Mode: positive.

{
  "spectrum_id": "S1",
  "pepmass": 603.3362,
  "peakList": [[93.0697, 12, "C7H9+"], [97.1012, 7, "C7H13+"], [107.0852, 8, "C8H11+"], [125.0970, 23, "C8H13O+"], [135.0795, 9, "C9H11O+"], [143.1067, 8, "C8H15O2+"], [153.0906, 22, "C9H13O2+"], [171.1013, 31, "C9H15O3+"], [189.1124, 46, "C9H17O4+"], [191.1152, 6], [208.1083, 5], [227.1272, 100, "C12H19O4+"], [228.1316, 10], [229.1283, 8], [245.1402, 7], [323.1104, 6], [379.2085, 15], [380.2179, 8], [397.2216, 47, "C21H33O7+"], [398.2208, 15], [415.2288, 37], [416.2354, 9], [549.3030, 8, "C30H45O9+ (loss of 3 H2O)"], [567.3185, 15, "C30H47O10+ (loss of 2 H2O)"], [568.3134, 9], [585.3236, 6, "C30H49O11+ (loss of H2O)"], [586.3274, 5], [601.3598, 12]]
}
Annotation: Ion formula probably C30H51O12+. Observed at 5.3 min.

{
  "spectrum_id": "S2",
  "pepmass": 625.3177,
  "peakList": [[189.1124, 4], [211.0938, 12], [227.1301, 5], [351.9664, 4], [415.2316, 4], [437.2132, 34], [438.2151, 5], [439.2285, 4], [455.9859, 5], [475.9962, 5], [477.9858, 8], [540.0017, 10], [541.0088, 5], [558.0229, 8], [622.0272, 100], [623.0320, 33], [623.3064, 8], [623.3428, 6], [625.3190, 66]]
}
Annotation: Composition C30H50NaO12+; not identified further. Some main peaks are unassigned, so the spectrum may be mixed. Observed at 5.3 min.

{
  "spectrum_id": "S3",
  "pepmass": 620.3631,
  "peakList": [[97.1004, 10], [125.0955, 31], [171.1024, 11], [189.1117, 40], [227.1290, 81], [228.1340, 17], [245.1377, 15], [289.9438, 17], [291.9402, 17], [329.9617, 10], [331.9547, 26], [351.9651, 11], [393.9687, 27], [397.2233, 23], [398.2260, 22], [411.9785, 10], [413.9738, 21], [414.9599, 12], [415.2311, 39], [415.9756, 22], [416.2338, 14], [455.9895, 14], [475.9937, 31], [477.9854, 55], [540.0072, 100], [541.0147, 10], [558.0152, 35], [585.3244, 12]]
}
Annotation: Composition C30H54NO12+; not identified further. Some main peaks are unassigned, so the spectrum may be mixed. Observed at 5.3 min.

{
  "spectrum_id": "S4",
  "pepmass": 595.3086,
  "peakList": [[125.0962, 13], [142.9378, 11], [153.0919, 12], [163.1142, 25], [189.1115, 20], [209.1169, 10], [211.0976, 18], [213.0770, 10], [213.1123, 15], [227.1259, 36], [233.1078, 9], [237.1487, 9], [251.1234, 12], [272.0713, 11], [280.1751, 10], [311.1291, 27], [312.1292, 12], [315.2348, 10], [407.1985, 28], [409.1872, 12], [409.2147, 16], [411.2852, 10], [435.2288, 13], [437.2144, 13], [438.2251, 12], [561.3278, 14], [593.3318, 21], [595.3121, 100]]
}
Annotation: Small ions: 153.0919 C9H13O2+. Observed at 5.3 min.

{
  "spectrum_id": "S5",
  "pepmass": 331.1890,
  "peakList": [[94.9907, 7], [95.0936, 9], [105.0337, 43, "C7H5O+"], [106.0365, 7], [123.1327, 8], [133.0869, 7], [137.0968, 11, "C9H13O+"], [146.0513, 7], [149.0598, 100, "C9H9O2+"], [150.0618, 28], [160.1016, 6], [161.1338, 6], [164.1433, 6], [165.1250, 8, "C9H18NaO+"], [166.1163, 7], [239.1883, 7], [243.2027, 7], [267.0251, 6], [273.1892, 6], [275.0891, 5], [285.0397, 6], [286.0452, 5], [303.0512, 9], [313.1345, 6], [321.0688, 5], [329.1732, 5], [331.1892, 22, "C18H28NaO4+ precursor"]]
}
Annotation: Likely formula C18H28O4 ([M+Na]+, ion C18H28NaO4+). Observed at 5.3 min.
Ranked candidates for C18H28O4 [M+Na]+: 2-(2-heptoxyethoxy)ethyl benzoate, CCCCCCCOCCOCCOC(=O)c1ccccc1 0.39 | not listed 0.61

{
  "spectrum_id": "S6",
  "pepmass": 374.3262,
  "peakList": [[97.0259, 6], [97.0965, 6], [106.9006, 6], [109.0859, 6], [111.0822, 5], [123.0798, 5, "C8H11O+"], [128.0716, 6, "C6H10NO2+"], [147.1093, 6], [184.0751, 6], [195.0318, 6], [211.2098, 6], [212.2097, 10], [213.2079, 8], [218.1062, 7], [227.0584, 6], [242.0860, 6], [250.1246, 6], [254.2472, 15, "C16H32NO+"], [255.2314, 71, "C16H31O2+"], [256.2377, 9], [257.2478, 9, "C16H33O2+"], [263.0945, 10], [268.2642, 65, "C17H34NO+"], [269.2675, 100], [270.2007, 4], [270.2674, 8], [271.2667, 5], [341.2343, 6]]
}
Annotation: Ion formula probably C21H44NO4+. Observed at 5.5 min.

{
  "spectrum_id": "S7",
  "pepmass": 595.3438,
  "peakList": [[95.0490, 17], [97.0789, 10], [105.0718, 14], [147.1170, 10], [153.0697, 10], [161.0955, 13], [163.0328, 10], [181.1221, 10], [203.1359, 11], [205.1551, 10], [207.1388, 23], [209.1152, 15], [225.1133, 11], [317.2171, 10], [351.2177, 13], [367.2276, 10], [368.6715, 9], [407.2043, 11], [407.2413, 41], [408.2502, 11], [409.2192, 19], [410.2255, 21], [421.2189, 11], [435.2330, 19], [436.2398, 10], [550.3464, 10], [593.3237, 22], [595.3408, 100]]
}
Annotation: Small ions: 147.1170 C11H15+. Observed at 5.5 min.

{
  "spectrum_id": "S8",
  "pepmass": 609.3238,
  "peakList": [[126.0983, 9], [133.0823, 7], [181.0825, 11, "C8H14NaO3+"], [189.1164, 8], [193.0870, 8, "C11H13O3+"], [195.0994, 21, "C9H16NaO3+"], [207.1376, 7, "C13H19O2+"], [211.0942, 14, "C9H16NaO4+"], [227.1274, 11, "C12H19O4+"], [231.1630, 9], [232.1298, 7], [249.1094, 13, "C12H18NaO4+"], [283.0927, 8], [283.1497, 10, "C22H19+"], [399.2444, 7], [402.2245, 7], [415.2502, 9], [421.2230, 32, "C23H33O7+"], [422.2233, 15], [437.2137, 27, "C21H34NaO8+"], [439.2236, 8], [451.1812, 8], [519.3546, 7], [562.3333, 8], [582.3421, 7], [607.3474, 12], [607.4055, 12], [609.3217, 100, "C30H50NaO11+ precursor"]]
}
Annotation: Ion formula probably C30H50NaO11+. Observed at 5.5 min.

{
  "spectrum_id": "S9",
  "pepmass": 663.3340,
  "peakList": [[107.0889, 8], [125.0956, 10, "C8H13O+"], [149.0954, 7, "C10H13O+"], [171.1033, 5], [184.0725, 5, "C9H12O4+•"], [189.1157, 7], [209.1544, 5, "C13H21O2+"], [217.1603, 6], [227.1287, 8, "C12H19O4+"], [249.1103, 30, "C12H18NaO4+"], [250.1129, 5], [251.1162, 5], [265.1749, 6], [277.1070, 6, "C15H17O5+"], [283.1564, 5], [337.2180, 5, "C23H29O2+"], [401.2163, 6], [425.3119, 5, "C21H45O8+"], [429.2678, 5, "C19H41O10+"], [437.2134, 21, "C21H34NaO8+"], [438.2185, 5], [451.2701, 6, "C25H39O7+"], [454.2555, 4], [475.2301, 35], [476.2373, 6, "C24H37NaO8+•"], [493.2422, 5], [661.3873, 6], [663.3333, 100, "C33H52NaO12+ precursor"]]
}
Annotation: Likely formula C33H52O12 ([M+Na]+, ion C33H52NaO12+). This ion alone may not settle the call. Observed at 5.6 min.

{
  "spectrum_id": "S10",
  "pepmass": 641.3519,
  "peakList": [[93.0705, 10, "C7H9+"], [105.0705, 9, "C8H9+"], [107.0901, 19], [120.0890, 12], [125.0968, 14, "C8H13O+"], [135.1172, 29, "C10H15+"], [163.1105, 26], [171.1016, 12, "C9H15O3+"], [189.1086, 19], [213.0905, 9, "C14H13O2+"], [227.1279, 100, "C12H19O4+"], [228.1332, 11], [245.1376, 10, "C12H21O5+"], [247.1723, 11], [265.1522, 13], [269.1577, 9], [371.1804, 11], [379.2144, 12], [397.2224, 16, "C21H33O7+"], [399.2405, 11, "C21H35O7+"], [415.2314, 22, "C21H35O8+"], [416.2408, 14, "C21H36O8+•"], [437.2136, 11], [451.2310, 15, "C24H35O8+"], [453.2450, 24], [457.2569, 10], [623.3346, 10], [639.3387, 36]]
}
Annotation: Likely formula C33H52O12 ([M+H]+, ion C33H53O12+). A better scan would help confirm this. Observed at 5.6 min.

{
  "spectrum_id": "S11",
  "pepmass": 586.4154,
  "peakList": [[107.0881, 6], [109.0647, 9, "C7H9O+"], [125.0959, 5, "C8H13O+"], [133.0998, 9], [141.0908, 6, "C8H13O2+"], [153.0927, 10], [165.1323, 7], [171.0987, 6], [179.1112, 6], [183.1010, 5, "C10H15O3+"], [189.1133, 17, "C9H17O4+"], [190.1166, 6], [199.1701, 100, "C12H23O2+"], [200.1713, 13], [201.1771, 5], [227.1286, 29, "C12H19O4+"], [245.1413, 5], [315.1926, 6], [357.2072, 5], [397.2144, 5], [399.2382, 10], [402.2249, 5], [412.1786, 6], [415.2341, 15], [417.2681, 6], [535.3250, 5], [569.3920, 6, "C28H57O11+ (loss of NH3)"], [583.3561, 7]]
}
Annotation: [M+NH4]+ of C28H56O11; best candidate, uncertain: CCCCCCCCCC(=O)OCCOCCOCCOCCOCCOCCOCCOCCOCCO. A better scan would help confirm this. Observed at 5.6 min.
Ranked candidates for C28H56O11 [M+NH4]+: CCCCCCCCCC(=O)OCCOCCOCCOCCOCCOCCOCCOCCOCCO 0.70 | not listed 0.30

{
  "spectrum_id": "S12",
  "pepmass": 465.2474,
  "peakList": [[84.9015, 7], [149.0583, 7], [151.0703, 7], [180.1053, 7], [184.0743, 7], [191.0698, 7, "C11H11O3+"], [191.1111, 6, "C9H19O2S+"], [197.0814, 7, "C10H13O4+"], [203.1522, 7], [211.1543, 7], [227.1388, 7], [232.1786, 7], [261.1512, 7, "C13H25O3S+"], [267.1684, 7], [277.1444, 6], [279.1730, 7], [304.2006, 6], [310.2729, 7], [317.1805, 7], [330.1768, 8], [338.1637, 7], [364.1990, 7], [385.2911, 100, "C20H42NaO5+ (loss of SO3)"], [386.2983, 28], [387.2953, 9], [390.0649, 7], [463.2578, 7], [463.2895, 11]]
}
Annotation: Likely formula C20H42O8S ([M+Na]+, ion C20H42NaO8S+). A better scan would help confirm this. Observed at 5.7 min.
Ranked candidates for C20H42O8S [M+Na]+: CCCCCCCCCCCCOCCOCCOCCOCCOS(=O)(=O)O 0.15 | not listed 0.85

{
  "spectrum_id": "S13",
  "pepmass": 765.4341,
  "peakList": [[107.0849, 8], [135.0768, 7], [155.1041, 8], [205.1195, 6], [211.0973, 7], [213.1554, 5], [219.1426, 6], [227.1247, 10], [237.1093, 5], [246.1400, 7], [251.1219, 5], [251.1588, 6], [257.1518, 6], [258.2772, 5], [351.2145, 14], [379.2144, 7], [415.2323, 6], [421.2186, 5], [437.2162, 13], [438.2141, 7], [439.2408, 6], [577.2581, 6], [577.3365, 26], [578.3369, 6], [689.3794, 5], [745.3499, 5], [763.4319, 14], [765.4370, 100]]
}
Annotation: Small ions: 107.0849 C8H11+. Observed at 5.8 min.

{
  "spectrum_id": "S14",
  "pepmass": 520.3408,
  "peakList": [[64.9674, 5], [86.0946, 5], [97.0945, 6], [121.0993, 5], [123.0421, 6], [124.9988, 7, "C2H6O4P+"], [125.0919, 6], [127.0773, 7], [133.1121, 5], [137.0583, 5], [137.1328, 10, "C10H17+"], [163.1133, 7], [177.1304, 5], [181.1193, 5], [184.0743, 100, "C5H15NO4P+"], [185.0772, 12], [192.1129, 8], [203.1445, 6, "C14H19O+"], [205.1241, 6], [213.1118, 5, "C11H17O4+"], [218.1208, 5], [235.2012, 5], [317.1681, 8], [341.2646, 6], [353.1908, 5], [409.7073, 5], [501.3195, 7], [518.3112, 5]]
}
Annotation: Tentatively the lipid LPC 18:2 (C26H50NO7P, [M+H]+). Observed at 5.8 min.

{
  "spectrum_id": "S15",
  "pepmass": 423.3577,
  "peakList": [[109.0994, 4], [147.1158, 4], [320.2943, 100, "C21H38NO+"], [321.2979, 24], [341.2668, 15]]
}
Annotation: [M+H]+ of C25H46N2O3; a weak lead is CCCCCC=CCC=CCCCCCCCC(=O)NCCC[N+](C)(C)CC(=O)[O-] or something close to it. A better scan would help confirm this. Observed at 5.8 min.
Ranked candidates for C25H46N2O3 [M+H]+: CCCCCC=CCC=CCCCCCCCC(=O)NCCC[N+](C)(C)CC(=O)[O-] 0.60 | not listed 0.40

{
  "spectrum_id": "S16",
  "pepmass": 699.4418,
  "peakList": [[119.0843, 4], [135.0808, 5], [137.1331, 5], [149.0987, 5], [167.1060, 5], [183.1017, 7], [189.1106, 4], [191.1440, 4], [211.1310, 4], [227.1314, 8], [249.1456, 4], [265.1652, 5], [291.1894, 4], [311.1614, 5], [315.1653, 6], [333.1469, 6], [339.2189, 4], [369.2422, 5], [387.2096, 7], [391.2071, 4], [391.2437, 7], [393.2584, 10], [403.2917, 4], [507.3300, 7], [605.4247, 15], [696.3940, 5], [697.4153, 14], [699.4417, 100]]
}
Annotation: Small ions: 137.1331 C10H17+, 135.0808 C9H11O+. Observed at 5.9 min.

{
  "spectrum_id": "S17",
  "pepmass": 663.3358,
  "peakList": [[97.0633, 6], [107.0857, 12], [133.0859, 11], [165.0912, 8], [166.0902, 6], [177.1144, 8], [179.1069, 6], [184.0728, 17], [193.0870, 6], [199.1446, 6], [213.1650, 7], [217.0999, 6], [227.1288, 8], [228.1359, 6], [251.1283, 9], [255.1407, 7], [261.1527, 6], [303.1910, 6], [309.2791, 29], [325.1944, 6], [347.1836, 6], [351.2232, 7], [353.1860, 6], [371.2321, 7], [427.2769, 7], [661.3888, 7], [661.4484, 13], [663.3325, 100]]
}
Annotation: Small ions: 107.0857 C8H11+. Observed at 6.1 min.

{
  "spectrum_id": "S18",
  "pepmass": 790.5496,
  "peakList": [[133.0876, 11], [227.2012, 100, "C14H27O2+"], [228.2039, 17], [693.4694, 5], [694.4782, 4, "C35H68NO12+ (loss of C3H12O3)"], [790.5450, 5, "C38H80NO15+ precursor"]]
}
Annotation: Likely CCCCCCCCCCCC(=O)OCCOCCOCCOCCOCCOCCOCCOCCOCCOCCOCCOCCOCCO or a close isomer (C38H76O15, [M+NH4]+). Class: Fatty Acyls. Observed at 6.2 min.
Ranked candidates for C38H76O15 [M+NH4]+: CCCCCCCCCCCC(=O)OCCOCCOCCOCCOCCOCCOCCOCCOCCOCCOCCOCCOCCO 0.70 | not listed 0.30

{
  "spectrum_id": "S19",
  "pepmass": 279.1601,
  "peakList": [[91.0515, 4], [95.0877, 6], [99.0786, 4], [105.0718, 5], [120.9679, 4], [121.0284, 13, "C7H5O2+"], [139.0097, 5], [139.1083, 5], [149.0229, 100, "C8H5O3+"], [150.0260, 12], [151.0218, 5], [167.0358, 9], [175.1315, 5], [219.1190, 5], [256.0800, 5]]
}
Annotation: Likely formula C16H22O4 ([M+H]+, ion C16H23O4+). Class: Benzene and substituted derivatives. Observed at 6.2 min.
Ranked candidates for C16H22O4 [M+H]+: Diisobutyl phthalate, CC(C)COC(=O)c1ccccc1C(=O)OCC(C)C 0.13 | Dibutyl phthalate, CCCCOC(=O)c1ccccc1C(=O)OCCCC 0.08 | not listed 0.79

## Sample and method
Organism or sample type: Homo sapiens
Acquired on: maXis
Study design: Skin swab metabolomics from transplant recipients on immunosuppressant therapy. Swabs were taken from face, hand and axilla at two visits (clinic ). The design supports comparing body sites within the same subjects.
Sample: material: hand skin swab; time: lab visit; extract: methanol 100%; clinical group: transplant recipients, chronic illness; method: reverse phase C18, ESI positive, maXis Impact HD; treatment: immunosuppressant therapy after organ transplant; side: Right
Project: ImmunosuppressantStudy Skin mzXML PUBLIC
